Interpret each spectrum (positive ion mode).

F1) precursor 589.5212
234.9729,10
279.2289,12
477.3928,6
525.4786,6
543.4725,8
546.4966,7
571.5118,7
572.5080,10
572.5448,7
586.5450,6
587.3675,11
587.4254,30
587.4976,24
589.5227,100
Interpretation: Tentative composition C38H69O4+. This scan alone may not settle the call. RT = 11.4 min

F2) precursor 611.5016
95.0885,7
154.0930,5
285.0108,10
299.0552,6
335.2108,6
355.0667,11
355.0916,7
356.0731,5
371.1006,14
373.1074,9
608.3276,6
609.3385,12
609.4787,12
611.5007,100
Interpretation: Tentative composition C38H68NaO4+. This ion alone may not settle the call. RT = 11.4 min

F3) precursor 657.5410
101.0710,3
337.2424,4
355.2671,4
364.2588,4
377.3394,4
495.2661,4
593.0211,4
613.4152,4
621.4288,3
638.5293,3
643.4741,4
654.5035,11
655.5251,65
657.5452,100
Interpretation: Tentative composition C40H74NaO5+. This scan alone may not settle the call. RT = 11.6 min

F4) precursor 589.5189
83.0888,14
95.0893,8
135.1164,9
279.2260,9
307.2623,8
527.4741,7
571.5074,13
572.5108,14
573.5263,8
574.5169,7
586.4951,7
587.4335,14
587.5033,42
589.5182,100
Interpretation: Tentative composition C38H69O4+. This scan alone may not settle the call. RT = 12.1 min

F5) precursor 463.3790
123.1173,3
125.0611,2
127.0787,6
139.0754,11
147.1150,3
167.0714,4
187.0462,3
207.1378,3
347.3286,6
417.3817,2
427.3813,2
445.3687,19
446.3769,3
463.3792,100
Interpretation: Tentative composition C29H51O4+. RT = 11.9 min

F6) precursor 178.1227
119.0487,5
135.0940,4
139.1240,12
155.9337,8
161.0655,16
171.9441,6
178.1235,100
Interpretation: Tentative composition C11H16NO+. RT = 11.7 min

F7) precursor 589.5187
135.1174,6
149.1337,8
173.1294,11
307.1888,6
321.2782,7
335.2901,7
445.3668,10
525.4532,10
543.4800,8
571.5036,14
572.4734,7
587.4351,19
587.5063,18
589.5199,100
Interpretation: Tentative composition C38H69O4+. RT = 11.5 min

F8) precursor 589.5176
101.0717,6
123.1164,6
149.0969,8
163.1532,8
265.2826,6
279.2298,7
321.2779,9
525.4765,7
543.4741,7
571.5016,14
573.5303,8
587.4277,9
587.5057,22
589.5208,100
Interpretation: Tentative composition C38H69O4+. This scan alone may not settle the call. RT = 12.0 min

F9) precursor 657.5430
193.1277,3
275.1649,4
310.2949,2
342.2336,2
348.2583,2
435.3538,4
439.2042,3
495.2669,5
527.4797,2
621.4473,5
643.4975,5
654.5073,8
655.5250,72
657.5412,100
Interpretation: Tentative composition C40H74NaO5+. This scan alone may not settle the call. RT = 12.1 min

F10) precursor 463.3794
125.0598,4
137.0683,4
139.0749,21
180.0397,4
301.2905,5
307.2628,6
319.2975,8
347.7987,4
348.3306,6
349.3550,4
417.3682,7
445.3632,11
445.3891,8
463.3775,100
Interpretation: Tentative composition C29H51O4+. This scan alone may not settle the call. RT = 12.0 min

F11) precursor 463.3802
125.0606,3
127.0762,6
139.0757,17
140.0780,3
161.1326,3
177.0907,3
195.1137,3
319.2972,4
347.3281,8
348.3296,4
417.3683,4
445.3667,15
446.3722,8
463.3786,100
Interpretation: Fragments with one fitting formula: 161.1326 C12H17+, 127.0762 C7H11O2+, 125.0606 C7H9O2+. RT = 11.9 min

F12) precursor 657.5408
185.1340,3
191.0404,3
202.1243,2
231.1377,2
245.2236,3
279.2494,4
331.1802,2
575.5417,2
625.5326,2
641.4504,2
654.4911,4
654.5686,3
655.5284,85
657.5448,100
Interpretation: Tentative composition C40H74NaO5+. This scan alone may not settle the call. RT = 12.0 min

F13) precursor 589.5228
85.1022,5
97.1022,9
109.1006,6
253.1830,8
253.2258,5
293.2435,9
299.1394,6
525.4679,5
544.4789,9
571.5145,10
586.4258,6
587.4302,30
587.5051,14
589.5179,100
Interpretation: Precursor loses H2O to 571.5145. Fragments with one fitting formula: 97.1022 C7H13+, 85.1022 C6H13+. RT = 11.5 min

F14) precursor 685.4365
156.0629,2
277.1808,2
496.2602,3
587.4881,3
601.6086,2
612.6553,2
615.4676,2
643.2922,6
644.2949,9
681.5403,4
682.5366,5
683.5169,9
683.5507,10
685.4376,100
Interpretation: The ion is C42H63NaO4P+. This ion alone may not settle the call. RT = 11.8 min

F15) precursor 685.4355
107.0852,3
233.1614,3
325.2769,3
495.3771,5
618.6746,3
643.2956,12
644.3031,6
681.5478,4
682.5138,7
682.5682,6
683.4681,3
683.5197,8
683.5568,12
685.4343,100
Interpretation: Tentative composition C42H63NaO4P+. This ion alone may not settle the call. RT = 11.8 min

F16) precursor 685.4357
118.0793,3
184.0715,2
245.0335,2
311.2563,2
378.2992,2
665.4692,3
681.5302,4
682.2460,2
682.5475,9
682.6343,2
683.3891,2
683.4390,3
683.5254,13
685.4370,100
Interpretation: The ion is C42H63NaO4P+. This ion alone may not settle the call. RT = 12.0 min

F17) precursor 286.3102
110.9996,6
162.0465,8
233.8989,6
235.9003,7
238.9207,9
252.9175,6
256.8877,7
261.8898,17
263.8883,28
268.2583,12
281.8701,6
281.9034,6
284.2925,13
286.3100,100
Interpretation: Tentative composition C18H40NO+. This scan alone may not settle the call. RT = 12.0 min

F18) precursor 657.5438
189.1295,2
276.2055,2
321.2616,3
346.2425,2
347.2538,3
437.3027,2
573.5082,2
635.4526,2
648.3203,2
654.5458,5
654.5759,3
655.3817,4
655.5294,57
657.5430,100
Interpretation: Tentative composition C40H74NaO5+. This scan alone may not settle the call. RT = 11.7 min

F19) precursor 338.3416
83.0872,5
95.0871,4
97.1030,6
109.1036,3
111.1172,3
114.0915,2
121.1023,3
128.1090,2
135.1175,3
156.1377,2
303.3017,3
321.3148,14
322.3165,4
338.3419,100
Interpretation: The ion is C22H44NO+. This scan alone may not settle the call. RT = 11.6 min

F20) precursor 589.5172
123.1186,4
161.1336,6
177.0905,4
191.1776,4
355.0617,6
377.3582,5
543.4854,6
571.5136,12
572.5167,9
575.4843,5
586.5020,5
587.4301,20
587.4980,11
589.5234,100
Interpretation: Tentative composition C38H69O4+. This scan alone may not settle the call. RT = 11.5 min

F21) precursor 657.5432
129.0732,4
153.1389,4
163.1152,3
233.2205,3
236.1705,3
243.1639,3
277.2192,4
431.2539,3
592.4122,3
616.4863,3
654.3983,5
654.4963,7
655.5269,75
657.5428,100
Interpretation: Tentative composition C40H74NaO5+. This scan alone may not settle the call. RT = 11.8 min

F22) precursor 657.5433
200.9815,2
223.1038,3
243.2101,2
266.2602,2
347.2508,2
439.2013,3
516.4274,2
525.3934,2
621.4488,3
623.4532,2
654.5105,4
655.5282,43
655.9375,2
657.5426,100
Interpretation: Tentative composition C40H74NaO5+. This scan alone may not settle the call. RT = 11.5 min

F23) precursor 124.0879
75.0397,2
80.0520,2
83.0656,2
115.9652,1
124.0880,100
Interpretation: Tentative composition C4H15NOP+. Possibly formed in the source. RT = 11.4 min

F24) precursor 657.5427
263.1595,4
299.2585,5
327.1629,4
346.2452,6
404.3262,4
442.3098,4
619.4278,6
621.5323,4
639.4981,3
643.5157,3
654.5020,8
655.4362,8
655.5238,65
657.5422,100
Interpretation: Tentative composition C40H74NaO5+. This scan alone may not settle the call. RT = 11.7 min

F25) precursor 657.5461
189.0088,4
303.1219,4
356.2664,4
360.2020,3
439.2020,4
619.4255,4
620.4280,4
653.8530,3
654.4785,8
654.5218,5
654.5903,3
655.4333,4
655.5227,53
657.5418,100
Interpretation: Tentative composition C40H74NaO5+. This scan alone may not settle the call. RT = 11.5 min

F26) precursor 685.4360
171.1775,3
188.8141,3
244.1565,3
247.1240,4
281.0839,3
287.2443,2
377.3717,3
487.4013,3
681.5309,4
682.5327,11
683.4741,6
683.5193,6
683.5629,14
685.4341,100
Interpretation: The ion is C42H63NaO4P+. This ion alone may not settle the call. RT = 12.1 min

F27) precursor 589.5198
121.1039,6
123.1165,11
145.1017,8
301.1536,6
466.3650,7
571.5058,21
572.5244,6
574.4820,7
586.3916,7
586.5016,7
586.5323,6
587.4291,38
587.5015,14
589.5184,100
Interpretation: Tentative composition C38H69O4+. RT = 11.4 min

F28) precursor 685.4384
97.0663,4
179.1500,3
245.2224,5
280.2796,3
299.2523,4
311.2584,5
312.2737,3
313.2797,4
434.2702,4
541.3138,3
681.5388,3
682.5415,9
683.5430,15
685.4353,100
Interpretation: Tentative composition C42H63NaO4P+. This ion alone may not settle the call. RT = 11.8 min

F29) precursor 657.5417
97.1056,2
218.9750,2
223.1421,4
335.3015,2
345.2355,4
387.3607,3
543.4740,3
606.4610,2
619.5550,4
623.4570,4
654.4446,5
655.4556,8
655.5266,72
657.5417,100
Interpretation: Tentative composition C40H74NaO5+. This scan alone may not settle the call. RT = 11.7 min

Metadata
Species: Mus musculus
Acquired on: maXis
This injection: time: 6 months; health: T1d, NASH driven HCC; genotype: wild type; strain: C57Bl/6; extract: ethanol-water (9:1); antibiotics: none; material: feces; treatment: high-fat diet; method: reverse phase C18, ESI positive, maXis Impact HD
Data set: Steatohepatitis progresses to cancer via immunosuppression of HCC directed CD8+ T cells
